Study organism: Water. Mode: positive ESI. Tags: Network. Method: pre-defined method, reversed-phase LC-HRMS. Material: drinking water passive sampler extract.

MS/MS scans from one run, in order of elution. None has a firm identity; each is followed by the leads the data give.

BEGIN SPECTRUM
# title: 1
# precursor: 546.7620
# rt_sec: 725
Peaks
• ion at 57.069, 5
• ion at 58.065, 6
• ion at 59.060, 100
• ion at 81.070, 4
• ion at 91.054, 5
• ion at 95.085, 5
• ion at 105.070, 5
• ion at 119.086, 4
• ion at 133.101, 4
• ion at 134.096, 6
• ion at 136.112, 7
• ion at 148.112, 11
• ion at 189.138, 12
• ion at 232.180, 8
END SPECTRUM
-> Low-mass fragments fit 148.112 C10H14N+, 136.112 C9H14N+, 59.060 C2H7N2+.

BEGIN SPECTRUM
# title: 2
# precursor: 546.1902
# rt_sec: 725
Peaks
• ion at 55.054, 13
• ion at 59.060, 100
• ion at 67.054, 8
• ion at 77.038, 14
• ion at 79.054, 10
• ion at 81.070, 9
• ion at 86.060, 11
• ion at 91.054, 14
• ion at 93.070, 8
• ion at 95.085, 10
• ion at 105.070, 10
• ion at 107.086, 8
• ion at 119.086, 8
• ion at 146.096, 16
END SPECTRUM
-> Low-mass fragments fit 91.054 C7H7+, 77.038 C6H5+, 59.060 C2H7N2+. Formula candidates: C26H32N3O8S+, score 0.17.

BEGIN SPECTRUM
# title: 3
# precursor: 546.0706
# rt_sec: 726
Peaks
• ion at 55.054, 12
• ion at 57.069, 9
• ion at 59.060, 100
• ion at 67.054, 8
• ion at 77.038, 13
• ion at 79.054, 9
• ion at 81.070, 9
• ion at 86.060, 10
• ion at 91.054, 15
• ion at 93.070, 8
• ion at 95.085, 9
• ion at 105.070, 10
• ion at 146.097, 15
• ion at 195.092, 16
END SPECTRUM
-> Low-mass fragments fit 91.054 C7H7+, 77.038 C6H5+, 59.060 C2H7N2+.

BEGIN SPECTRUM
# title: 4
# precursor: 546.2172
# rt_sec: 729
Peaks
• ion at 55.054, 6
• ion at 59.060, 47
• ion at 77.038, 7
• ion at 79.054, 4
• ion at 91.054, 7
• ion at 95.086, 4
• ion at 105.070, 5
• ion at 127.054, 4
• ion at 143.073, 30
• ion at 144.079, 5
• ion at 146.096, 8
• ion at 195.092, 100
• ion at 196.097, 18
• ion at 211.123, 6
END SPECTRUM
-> Low-mass fragments fit 91.054 C7H7+, 77.038 C6H5+, 59.060 C2H7N2+.

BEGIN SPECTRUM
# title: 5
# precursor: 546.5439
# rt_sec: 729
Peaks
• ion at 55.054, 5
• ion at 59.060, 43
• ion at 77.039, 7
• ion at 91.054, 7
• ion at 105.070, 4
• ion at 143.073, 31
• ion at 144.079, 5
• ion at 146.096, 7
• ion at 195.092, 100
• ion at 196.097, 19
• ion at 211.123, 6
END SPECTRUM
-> Low-mass fragments fit 91.054 C7H7+, 77.039 C6H5+, 59.060 C2H7N2+.

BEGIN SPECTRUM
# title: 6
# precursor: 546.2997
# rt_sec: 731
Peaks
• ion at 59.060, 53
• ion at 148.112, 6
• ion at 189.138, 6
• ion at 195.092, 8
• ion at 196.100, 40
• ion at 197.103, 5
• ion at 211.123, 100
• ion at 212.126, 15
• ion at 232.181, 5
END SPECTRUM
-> Low-mass fragments fit 148.112 C10H14N+, 59.060 C2H7N2+.

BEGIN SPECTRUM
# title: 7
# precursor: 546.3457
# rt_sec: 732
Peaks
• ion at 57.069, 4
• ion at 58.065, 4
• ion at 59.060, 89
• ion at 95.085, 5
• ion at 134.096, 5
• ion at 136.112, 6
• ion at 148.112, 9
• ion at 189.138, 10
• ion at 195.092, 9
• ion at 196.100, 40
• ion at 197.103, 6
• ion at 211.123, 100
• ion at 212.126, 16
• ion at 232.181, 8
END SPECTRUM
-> Low-mass fragments fit 148.112 C10H14N+, 136.112 C9H14N+, 59.060 C2H7N2+.

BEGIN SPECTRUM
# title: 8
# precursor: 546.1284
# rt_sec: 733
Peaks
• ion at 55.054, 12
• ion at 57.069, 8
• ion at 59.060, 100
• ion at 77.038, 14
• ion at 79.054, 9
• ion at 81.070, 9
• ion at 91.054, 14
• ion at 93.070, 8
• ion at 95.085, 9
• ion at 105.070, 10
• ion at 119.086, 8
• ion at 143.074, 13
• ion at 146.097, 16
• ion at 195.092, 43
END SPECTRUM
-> Low-mass fragments fit 91.054 C7H7+, 77.038 C6H5+, 59.060 C2H7N2+.

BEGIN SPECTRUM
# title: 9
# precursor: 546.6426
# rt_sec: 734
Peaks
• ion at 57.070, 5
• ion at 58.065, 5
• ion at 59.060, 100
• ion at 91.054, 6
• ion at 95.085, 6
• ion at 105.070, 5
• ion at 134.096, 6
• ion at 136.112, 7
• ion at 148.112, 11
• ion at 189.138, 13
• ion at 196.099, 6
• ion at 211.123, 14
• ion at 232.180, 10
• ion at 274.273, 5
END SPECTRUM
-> Low-mass fragments fit 148.112 C10H14N+, 136.112 C9H14N+, 59.060 C2H7N2+.

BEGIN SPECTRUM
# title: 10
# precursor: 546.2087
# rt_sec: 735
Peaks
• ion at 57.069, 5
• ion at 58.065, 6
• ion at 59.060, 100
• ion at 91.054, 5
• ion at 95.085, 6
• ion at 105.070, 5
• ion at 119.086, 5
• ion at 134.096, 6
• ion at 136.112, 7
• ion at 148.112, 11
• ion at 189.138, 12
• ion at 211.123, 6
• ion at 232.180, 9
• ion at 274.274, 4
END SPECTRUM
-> Low-mass fragments fit 148.112 C10H14N+, 136.112 C9H14N+, 59.060 C2H7N2+. Formula candidates: C27H36N3O5S2+, score 0.14.

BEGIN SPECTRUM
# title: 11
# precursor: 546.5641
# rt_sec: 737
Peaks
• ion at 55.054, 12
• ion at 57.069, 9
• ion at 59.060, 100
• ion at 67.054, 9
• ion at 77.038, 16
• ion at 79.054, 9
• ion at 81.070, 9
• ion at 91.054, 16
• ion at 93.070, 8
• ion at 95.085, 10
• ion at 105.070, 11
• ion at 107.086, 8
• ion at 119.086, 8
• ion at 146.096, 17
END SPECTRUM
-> Low-mass fragments fit 91.054 C7H7+, 77.038 C6H5+, 59.060 C2H7N2+. Often a marker: 91.054 (benzyl or tropylium); isomers are possible.

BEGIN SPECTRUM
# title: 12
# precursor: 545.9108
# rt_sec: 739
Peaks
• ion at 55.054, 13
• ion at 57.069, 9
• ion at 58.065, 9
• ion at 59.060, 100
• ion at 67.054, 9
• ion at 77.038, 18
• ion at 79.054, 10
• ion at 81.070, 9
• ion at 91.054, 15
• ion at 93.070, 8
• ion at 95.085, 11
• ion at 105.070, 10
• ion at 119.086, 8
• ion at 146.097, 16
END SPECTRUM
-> Low-mass fragments fit 91.054 C7H7+, 77.038 C6H5+, 59.060 C2H7N2+. Often a marker: 91.054 (benzyl or tropylium); isomers are possible.

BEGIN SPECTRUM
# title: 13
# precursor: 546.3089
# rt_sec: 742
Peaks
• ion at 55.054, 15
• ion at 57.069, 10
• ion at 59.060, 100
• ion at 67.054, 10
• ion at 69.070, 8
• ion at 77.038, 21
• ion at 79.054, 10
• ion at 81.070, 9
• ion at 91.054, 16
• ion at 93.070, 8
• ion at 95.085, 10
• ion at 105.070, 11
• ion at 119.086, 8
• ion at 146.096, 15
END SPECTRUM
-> Low-mass fragments fit 91.054 C7H7+, 77.038 C6H5+, 59.060 C2H7N2+. Often a marker: 91.054 (benzyl or tropylium); isomers are possible.

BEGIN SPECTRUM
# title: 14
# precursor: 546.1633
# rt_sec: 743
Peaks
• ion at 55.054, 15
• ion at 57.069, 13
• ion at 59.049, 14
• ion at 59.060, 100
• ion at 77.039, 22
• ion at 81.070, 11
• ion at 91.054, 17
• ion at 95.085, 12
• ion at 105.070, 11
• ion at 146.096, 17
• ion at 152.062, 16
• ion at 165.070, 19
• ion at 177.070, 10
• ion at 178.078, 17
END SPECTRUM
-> Low-mass fragments fit 165.070 C13H9+, 77.039 C6H5+, 59.060 C2H7N2+.

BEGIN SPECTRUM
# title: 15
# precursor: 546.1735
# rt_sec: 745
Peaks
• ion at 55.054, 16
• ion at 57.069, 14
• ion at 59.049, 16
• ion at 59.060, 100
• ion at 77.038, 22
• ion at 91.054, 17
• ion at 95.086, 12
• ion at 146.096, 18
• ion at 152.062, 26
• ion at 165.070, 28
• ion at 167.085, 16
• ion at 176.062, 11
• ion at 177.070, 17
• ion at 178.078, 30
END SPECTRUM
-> Low-mass fragments fit 165.070 C13H9+, 77.038 C6H5+, 59.060 C2H7N2+.

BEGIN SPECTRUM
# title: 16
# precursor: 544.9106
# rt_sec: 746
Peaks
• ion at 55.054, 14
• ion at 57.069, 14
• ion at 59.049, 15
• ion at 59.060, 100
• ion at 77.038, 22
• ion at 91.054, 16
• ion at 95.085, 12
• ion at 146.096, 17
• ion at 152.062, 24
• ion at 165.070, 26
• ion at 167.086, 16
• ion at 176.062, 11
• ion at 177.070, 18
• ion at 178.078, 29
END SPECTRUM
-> Low-mass fragments fit 165.070 C13H9+, 77.038 C6H5+, 59.060 C2H7N2+.

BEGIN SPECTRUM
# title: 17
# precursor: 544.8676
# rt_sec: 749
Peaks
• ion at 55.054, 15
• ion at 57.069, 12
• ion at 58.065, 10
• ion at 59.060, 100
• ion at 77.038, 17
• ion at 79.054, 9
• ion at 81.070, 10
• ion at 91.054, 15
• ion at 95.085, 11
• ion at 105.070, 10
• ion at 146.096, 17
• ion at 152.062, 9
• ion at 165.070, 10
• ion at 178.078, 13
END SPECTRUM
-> Low-mass fragments fit 77.038 C6H5+, 59.060 C2H7N2+, 55.054 C4H7+.

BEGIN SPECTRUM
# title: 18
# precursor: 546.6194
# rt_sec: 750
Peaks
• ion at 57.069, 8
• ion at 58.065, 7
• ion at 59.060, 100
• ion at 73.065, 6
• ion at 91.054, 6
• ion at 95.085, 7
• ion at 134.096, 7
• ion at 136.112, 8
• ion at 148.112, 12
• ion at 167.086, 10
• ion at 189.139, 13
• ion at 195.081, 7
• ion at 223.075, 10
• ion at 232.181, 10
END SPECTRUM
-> Low-mass fragments fit 148.112 C10H14N+, 136.112 C9H14N+, 59.060 C2H7N2+.

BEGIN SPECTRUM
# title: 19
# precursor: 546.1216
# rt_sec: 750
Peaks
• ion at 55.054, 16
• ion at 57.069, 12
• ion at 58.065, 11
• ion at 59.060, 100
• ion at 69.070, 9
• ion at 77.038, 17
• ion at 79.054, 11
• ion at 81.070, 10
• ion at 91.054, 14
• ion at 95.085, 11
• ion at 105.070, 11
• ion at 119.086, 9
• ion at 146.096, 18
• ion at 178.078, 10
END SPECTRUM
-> Low-mass fragments fit 77.038 C6H5+, 59.060 C2H7N2+, 55.054 C4H7+.

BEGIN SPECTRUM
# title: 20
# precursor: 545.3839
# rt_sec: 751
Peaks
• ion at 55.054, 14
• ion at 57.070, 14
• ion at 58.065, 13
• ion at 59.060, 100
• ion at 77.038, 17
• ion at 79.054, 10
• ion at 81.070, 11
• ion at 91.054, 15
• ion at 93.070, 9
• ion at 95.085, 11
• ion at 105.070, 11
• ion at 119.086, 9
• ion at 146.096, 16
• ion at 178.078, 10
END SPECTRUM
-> Low-mass fragments fit 91.054 C7H7+, 77.038 C6H5+, 59.060 C2H7N2+.

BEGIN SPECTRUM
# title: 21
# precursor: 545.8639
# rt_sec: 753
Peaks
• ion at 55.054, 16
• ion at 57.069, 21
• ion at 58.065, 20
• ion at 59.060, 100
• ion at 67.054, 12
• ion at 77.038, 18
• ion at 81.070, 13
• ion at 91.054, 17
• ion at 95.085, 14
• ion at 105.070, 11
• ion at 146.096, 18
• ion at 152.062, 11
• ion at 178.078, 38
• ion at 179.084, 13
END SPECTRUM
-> Low-mass fragments fit 59.060 C2H7N2+, 58.065 C3H8N+, 57.069 C4H9+.

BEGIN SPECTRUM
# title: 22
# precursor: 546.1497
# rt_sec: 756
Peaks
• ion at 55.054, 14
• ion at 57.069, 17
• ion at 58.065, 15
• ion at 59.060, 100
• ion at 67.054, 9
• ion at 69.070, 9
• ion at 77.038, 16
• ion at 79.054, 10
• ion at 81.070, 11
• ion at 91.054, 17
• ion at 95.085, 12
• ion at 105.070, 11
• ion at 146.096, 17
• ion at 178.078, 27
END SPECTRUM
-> Low-mass fragments fit 91.054 C7H7+, 77.038 C6H5+, 59.060 C2H7N2+. Often a marker: 91.054 (benzyl or tropylium); isomers are possible. Formula candidates: C28H24N3O9+, score 0.13.

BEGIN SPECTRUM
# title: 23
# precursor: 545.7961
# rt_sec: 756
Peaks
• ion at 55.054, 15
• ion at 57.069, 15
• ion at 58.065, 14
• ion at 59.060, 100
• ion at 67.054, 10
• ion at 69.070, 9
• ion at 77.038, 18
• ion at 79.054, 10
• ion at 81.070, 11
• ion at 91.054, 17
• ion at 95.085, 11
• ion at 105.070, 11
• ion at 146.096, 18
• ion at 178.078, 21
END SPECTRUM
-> Low-mass fragments fit 91.054 C7H7+, 77.038 C6H5+, 59.060 C2H7N2+. Often a marker: 91.054 (benzyl or tropylium); isomers are possible.

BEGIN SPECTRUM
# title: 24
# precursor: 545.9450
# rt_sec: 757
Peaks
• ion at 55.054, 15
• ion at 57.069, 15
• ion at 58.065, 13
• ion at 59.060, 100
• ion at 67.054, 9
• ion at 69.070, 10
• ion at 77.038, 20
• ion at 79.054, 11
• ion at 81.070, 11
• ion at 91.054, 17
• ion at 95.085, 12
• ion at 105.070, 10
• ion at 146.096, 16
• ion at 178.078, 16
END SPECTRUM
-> Low-mass fragments fit 91.054 C7H7+, 77.038 C6H5+, 59.060 C2H7N2+. Often a marker: 91.054 (benzyl or tropylium); isomers are possible.

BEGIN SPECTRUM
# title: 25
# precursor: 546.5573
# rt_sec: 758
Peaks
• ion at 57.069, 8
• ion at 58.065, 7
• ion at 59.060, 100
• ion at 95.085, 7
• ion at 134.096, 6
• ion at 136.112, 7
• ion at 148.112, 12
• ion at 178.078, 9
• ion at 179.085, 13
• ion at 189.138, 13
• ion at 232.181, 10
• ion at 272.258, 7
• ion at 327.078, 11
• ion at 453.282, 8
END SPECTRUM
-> Low-mass fragments fit 148.112 C10H14N+, 95.085 C7H11+, 59.060 C2H7N2+.

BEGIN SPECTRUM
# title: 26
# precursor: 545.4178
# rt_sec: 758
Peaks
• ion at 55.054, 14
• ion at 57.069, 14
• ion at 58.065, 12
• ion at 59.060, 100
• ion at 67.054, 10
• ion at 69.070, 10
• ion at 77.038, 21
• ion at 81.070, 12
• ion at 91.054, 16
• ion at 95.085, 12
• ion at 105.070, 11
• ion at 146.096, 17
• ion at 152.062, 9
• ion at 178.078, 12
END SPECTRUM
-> Low-mass fragments fit 91.054 C7H7+, 77.038 C6H5+, 59.060 C2H7N2+. Often a marker: 91.054 (benzyl or tropylium); isomers are possible.

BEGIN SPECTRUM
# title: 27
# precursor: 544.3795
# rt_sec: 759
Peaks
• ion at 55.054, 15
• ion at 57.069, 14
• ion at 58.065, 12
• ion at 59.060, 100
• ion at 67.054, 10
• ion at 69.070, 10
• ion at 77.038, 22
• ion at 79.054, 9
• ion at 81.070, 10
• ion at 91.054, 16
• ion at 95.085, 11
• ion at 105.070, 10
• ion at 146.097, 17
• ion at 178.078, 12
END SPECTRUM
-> Low-mass fragments fit 91.054 C7H7+, 77.038 C6H5+, 59.060 C2H7N2+. Often a marker: 91.054 (benzyl or tropylium); isomers are possible.

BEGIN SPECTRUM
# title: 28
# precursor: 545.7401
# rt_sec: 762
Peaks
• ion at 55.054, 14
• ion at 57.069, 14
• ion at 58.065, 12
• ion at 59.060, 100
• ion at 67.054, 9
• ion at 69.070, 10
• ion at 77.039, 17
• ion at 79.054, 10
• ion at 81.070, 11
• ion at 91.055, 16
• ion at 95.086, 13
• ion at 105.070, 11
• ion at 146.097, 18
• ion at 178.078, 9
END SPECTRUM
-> Low-mass fragments fit 91.055 C7H7+, 77.039 C6H5+, 59.060 C2H7N2+. Often a marker: 91.055 (benzyl or tropylium); isomers are possible.

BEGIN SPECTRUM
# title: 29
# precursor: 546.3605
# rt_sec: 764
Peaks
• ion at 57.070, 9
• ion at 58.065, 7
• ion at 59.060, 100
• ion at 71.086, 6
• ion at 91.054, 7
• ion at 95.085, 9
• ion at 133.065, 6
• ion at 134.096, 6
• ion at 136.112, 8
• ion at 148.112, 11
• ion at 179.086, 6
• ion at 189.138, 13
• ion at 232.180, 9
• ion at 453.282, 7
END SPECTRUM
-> Low-mass fragments fit 148.112 C10H14N+, 95.085 C7H11+, 59.060 C2H7N2+.
